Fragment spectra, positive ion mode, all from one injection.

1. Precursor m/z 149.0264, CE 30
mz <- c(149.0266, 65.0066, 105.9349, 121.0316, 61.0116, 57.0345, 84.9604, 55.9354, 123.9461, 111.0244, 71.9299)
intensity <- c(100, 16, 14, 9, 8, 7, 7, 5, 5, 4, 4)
Best ion formula, uncertain: C5H9O3S+. This spectrum alone may not be enough to confirm it. Estimated probability 0.84. Retention time: 4.8 min.
Peak formulas, by exact mass: 57.0345 C3H5O+; 61.0116 C2H5S+; 65.0066 CH5OS+; 121.0316 C4H9O2S+; 149.0266 precursor

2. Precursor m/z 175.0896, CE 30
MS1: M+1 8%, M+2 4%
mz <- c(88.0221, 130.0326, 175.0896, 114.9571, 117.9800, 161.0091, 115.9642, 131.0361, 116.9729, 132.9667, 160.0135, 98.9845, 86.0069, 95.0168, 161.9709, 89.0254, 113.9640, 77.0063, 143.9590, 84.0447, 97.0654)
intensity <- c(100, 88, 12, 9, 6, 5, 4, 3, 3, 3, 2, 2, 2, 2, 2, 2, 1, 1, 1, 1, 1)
Ion C7H15N2OS+, likely [M+H]+ of C7H14N2OS; structure open. Estimated probability 0.89. Retention time: 4.8 min.
Peak formulas, by exact mass: 88.0221 C3H6NS+; 130.0326 C5H8NOS+; 175.0896 precursor
Possible structures for C7H14N2OS [M+H]+ (probability): N,N-dimethylmorpholine-4-carbothioamide, CN(C)C(=S)N1CCOCC1: 0.37; not listed: 0.63

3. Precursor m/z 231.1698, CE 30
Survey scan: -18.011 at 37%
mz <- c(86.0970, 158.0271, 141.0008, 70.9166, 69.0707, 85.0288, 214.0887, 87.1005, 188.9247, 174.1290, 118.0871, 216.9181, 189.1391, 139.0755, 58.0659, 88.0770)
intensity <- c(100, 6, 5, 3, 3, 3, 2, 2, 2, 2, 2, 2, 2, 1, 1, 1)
Tentatively H-Ile-Val-OH, CCC(C)C(N)C(=O)NC(C(=O)O)C(C)C or a related isomer (C11H22N2O3, [M+H]+). Class: Carboxylic acids and derivatives. Estimated probability 0.50. Retention time: 4.8 min.
Peak formulas, by exact mass: 86.0970 C5H12N+
Possible structures for C11H22N2O3 [M+H]+ (probability): H-Ile-Val-OH, CCC(C)C(N)C(=O)NC(C(=O)O)C(C)C: 0.50; Leucylvaline, CC(C)CC(N)C(=O)NC(C(=O)O)C(C)C: 0.06; not listed: 0.44

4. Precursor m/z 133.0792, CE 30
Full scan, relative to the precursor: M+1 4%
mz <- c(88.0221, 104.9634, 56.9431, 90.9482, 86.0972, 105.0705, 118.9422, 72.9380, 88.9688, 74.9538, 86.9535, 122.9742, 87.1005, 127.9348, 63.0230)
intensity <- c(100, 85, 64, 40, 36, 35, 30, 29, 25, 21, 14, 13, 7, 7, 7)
Best ion formula, uncertain: C5H13N2S+. Much of the strong signal is not assigned to this ion. Retention time: 4.8 min.

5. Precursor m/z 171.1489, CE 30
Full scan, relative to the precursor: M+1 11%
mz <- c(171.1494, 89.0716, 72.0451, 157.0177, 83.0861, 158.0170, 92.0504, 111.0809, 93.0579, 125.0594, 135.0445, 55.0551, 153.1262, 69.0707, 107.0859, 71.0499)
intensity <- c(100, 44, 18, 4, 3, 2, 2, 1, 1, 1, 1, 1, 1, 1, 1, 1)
Tentatively 3-Cyclohexyl-1,1-dimethylurea, CN(C)C(=O)NC1CCCCC1 (C9H18N2O, [M+H]+). Estimated probability 0.65. Retention time: 4.8 min.
Peak formulas, by exact mass: 72.0451 C3H6NO+; 83.0861 C6H11+; 89.0716 C3H9N2O+; 171.1494 precursor
Possible structures for C9H18N2O [M+H]+ (probability): 3-Cyclohexyl-1,1-dimethylurea, CN(C)C(=O)NC1CCCCC1: 0.65; not listed: 0.35

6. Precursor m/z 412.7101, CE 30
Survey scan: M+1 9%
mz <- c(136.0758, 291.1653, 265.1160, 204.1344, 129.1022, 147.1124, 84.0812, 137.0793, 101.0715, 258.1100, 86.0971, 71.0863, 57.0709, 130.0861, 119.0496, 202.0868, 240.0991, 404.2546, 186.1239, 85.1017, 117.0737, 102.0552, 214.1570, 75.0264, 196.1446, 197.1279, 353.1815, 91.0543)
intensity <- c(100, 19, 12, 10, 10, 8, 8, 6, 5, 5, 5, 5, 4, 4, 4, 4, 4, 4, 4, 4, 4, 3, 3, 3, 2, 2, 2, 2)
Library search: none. No confident formula. By mass alone: 136.0758 C8H10NO+, 101.0715 C4H9N2O+, 86.0971 C5H12N+, 84.0812 C5H10N+. Commonly read as 136.0758 (tyrosine immonium), though other structures fit. Retention time: 4.9 min.

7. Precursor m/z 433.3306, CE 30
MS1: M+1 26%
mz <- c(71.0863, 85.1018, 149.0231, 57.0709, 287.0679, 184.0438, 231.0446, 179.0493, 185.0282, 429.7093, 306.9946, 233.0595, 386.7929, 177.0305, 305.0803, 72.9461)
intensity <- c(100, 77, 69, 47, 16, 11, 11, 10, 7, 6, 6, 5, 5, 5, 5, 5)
Ion C27H45O4+, likely [M+H]+ of C27H44O4; structure open. Class: Benzene and substituted derivatives. Estimated probability 0.90. Retention time: 4.9 min.
Peak formulas, by exact mass: 57.0709 C4H9+; 71.0863 C5H11+; 85.1018 C6H13+; 149.0231 C8H5O3+
Possible structures for C27H44O4 [M+H]+ (probability): CC(C)CCCCCCCOC(=O)c1ccccc1C(=O)OCCCCCCC(C)C: 0.14; 2-O-decyl 1-O-nonyl benzene-1,2-dicarboxylate, CCCCCCCCCCOC(=O)c1ccccc1C(=O)OCCCCCCCCC: 0.09; not listed: 0.77

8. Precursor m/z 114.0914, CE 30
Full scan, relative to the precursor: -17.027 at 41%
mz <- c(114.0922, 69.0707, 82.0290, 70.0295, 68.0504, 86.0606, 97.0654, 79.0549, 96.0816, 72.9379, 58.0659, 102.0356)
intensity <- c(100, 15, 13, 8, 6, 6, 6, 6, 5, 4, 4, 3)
Likely Caprolactam, OC1=NCCCCC1 (C6H11NO, [M+H]+). Estimated probability 0.76. Retention time: 4.8 min.
Peak formulas, by exact mass: 58.0659 C3H8N+; 68.0504 C4H6N+; 69.0707 C5H9+; 70.0295 C3H4NO+; 79.0549 C6H7+; 86.0606 C4H8NO+; 96.0816 C6H10N+; 97.0654 C6H9O+; 114.0922 precursor
Possible structures for C6H11NO [M+H]+ (probability): Caprolactam, OC1=NCCCCC1: 0.76; not listed: 0.24

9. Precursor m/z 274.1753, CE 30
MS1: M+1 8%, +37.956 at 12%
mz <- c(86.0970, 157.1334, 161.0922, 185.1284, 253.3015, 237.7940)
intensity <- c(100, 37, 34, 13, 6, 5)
Ion C12H24N3O4+, likely [M+H]+ of C12H23N3O4; structure open. Estimated probability 0.97. Retention time: 4.8 min.
Peak formulas, by exact mass: 86.0970 C5H12N+; 157.1334 C8H17N2O+; 161.0922 C6H13N2O3+; 185.1284 C9H17N2O2+
Possible structures for C12H23N3O4 [M+H]+ (probability): Ile-Ala-Ala, CCC(C)C(N)C(=O)NC(C)C(=O)NC(C)C(=O)O: 0.13; Leu-Ala-Ala, CC(C)CC(N)C(=O)NC(C)C(=O)NC(C)C(=O)O: 0.07; Ala-Ile-Ala, CCC(C)C(NC(=O)C(C)N)C(=O)NC(C)C(=O)O: 0.05; Ala-Leu-Ala, CC(C)CC(NC(=O)C(C)N)C(=O)NC(C)C(=O)O: 0.03; not listed: 0.72

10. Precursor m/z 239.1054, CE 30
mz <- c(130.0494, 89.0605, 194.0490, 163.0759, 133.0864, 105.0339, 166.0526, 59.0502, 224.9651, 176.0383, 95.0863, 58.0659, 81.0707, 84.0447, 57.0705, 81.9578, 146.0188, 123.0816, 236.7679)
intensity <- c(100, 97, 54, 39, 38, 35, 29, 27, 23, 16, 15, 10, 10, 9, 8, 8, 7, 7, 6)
Ion C8H19N2O4S+, likely [M+NH4]+ of C8H15NO4S; structure open. Class: Carboxylic acids and derivatives. Estimated probability 0.86. Retention time: 4.8 min.
Peak formulas, by exact mass: 57.0705 C4H9+; 58.0659 C3H8N+; 59.0502 C3H7O+; 81.0707 C6H9+; 84.0447 C4H6NO+; 89.0605 C4H9O2+; 95.0863 C7H11+; 105.0339 C7H5O+; 123.0816 C8H11O+; 130.0494 C5H8NO3+; 133.0864 C6H13O3+; 176.0383 C6H10NO3S+; 194.0490 C6H12NO4S+

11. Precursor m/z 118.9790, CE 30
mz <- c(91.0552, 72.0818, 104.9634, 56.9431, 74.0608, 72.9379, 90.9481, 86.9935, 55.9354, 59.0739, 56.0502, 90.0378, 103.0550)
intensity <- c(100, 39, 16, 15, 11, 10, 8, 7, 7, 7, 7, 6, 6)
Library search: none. No confident formula. Retention time: 4.9 min.

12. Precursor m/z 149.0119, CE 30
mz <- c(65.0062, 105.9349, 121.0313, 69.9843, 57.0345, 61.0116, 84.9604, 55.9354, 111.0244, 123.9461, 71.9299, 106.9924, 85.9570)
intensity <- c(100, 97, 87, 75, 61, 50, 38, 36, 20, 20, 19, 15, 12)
Likely inorganic or metal-containing ion. This scan alone may not settle the call. Estimated probability 0.78. Retention time: 4.9 min.

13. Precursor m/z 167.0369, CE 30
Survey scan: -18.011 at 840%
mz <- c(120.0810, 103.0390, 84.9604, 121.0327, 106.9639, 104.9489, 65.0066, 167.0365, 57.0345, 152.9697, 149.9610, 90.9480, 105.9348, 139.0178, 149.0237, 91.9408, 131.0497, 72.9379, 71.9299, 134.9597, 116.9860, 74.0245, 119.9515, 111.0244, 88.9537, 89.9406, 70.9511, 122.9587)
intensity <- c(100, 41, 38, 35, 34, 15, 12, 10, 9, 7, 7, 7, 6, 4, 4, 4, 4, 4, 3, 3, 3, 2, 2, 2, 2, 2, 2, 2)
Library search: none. No confident formula. Precursor loses CH2O2 to 121.0327. By mass alone: 103.0390 C4H7O3+. Retention time: 4.8 min.

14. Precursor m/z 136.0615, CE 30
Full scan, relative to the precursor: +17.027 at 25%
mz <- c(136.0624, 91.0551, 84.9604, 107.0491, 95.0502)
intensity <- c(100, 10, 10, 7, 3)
Best ion formula, uncertain: C5H6N5+. Retention time: 4.8 min.

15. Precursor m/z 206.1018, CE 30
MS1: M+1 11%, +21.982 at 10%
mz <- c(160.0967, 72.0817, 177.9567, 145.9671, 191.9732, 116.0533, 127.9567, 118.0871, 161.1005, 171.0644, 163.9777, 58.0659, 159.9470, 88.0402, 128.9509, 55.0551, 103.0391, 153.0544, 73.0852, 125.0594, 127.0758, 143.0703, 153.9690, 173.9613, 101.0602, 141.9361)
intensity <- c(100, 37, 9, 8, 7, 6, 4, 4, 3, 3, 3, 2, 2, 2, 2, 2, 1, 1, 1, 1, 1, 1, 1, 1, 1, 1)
Ion C8H16NO5+, likely [M+H]+ of C8H15NO5; structure open. Class: Carboxylic acids and derivatives. Estimated probability 0.86. Retention time: 4.8 min.
Peak formulas, by exact mass: 72.0817 C4H10N+; 160.0967 C7H14NO3+
Possible structures for C8H15NO5 [M+H]+ (probability): CC(C)C(NC(=O)C(O)CO)C(=O)O (in silico): 0.12; not listed: 0.88

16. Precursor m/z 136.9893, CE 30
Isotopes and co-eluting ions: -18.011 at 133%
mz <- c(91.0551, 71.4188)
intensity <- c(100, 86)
Probably not a sample metabolite as such: iron adduct ion, FeC2H9O3+. This scan alone may not settle the call. Estimated probability 0.94. Retention time: 4.8 min.

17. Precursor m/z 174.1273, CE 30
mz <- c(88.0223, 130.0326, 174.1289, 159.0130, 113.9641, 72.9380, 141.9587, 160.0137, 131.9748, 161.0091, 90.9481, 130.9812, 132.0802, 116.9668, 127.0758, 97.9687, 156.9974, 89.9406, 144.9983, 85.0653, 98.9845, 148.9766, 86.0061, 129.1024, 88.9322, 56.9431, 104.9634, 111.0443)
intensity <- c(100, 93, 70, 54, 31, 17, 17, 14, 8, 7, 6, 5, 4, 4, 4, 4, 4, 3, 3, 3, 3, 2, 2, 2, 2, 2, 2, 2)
Best ion formula, uncertain: C12H16N+. Another ion of the same compound would help confirm this. Much of the strong signal is not assigned to this ion. The spectrum may be mixed. Retention time: 4.8 min.

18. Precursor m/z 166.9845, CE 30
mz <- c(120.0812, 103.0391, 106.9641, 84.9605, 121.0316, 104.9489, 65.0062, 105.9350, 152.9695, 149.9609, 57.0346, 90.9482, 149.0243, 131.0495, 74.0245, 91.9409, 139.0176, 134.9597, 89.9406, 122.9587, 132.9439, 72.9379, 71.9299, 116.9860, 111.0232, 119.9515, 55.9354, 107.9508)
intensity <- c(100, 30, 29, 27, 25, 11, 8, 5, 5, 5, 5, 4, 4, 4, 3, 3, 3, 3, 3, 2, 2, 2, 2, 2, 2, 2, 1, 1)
Likely inorganic or metal-containing ion. Estimated probability 0.80. Retention time: 4.8 min.

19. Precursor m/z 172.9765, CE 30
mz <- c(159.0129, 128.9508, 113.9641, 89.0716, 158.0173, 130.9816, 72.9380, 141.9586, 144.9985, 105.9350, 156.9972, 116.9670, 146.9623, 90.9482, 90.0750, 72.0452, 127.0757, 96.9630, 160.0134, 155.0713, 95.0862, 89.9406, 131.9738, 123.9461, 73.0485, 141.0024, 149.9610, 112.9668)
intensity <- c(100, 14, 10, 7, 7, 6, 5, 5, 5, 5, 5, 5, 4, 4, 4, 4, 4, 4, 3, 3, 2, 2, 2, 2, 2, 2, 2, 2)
Likely inorganic or metal-containing ion. Estimated probability 0.80. Retention time: 4.8 min.

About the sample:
Organism: Homo sapiens
MS platform: Agilent 6545 QTOF
Preparation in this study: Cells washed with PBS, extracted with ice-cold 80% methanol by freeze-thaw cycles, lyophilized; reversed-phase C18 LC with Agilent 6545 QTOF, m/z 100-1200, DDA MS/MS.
This injection: genotype: control (empty vector); extract: 80% methanol; strain: MDA-MB-231; material: breast cancer cells; chromatography: Reversed phase; Agilent InfityLab Poroshell 120 SB-C18 (100 x 2.1mm, 2.7um)
Study: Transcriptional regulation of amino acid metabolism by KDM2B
